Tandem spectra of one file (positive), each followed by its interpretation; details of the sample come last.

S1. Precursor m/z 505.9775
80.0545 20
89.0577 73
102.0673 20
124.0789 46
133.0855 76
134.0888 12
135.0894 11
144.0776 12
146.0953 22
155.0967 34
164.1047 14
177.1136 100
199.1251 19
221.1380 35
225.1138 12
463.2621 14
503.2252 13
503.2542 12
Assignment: Fragments with one fitting formula: 133.0855 C6H13O3+. Possible markers: 133.0855 (polyethylene glycol unit). No confident formula. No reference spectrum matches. RT 220 s.

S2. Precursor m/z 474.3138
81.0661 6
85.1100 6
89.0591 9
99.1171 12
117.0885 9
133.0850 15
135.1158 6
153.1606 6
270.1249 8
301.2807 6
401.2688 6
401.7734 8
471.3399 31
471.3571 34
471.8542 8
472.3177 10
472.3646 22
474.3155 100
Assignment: Fragments with one fitting formula: 99.1171 C7H15+, 89.0591 C4H9O2+. Possible markers: 89.0591 (polyethylene glycol unit). No confident formula. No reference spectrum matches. RT 435 s.

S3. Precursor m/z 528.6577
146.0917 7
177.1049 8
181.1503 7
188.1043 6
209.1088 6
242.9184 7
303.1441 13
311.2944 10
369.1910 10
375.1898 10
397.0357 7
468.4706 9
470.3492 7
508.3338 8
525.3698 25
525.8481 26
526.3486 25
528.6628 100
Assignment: Fragments with one fitting formula: 146.0917 C5H12N3O2+. No confident formula. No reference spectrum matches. RT 453 s.

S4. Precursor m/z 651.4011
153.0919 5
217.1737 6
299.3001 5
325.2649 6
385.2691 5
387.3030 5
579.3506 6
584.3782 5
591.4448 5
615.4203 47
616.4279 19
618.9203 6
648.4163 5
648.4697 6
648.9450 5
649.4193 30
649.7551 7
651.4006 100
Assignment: No confident formula. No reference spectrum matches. RT 463 s.
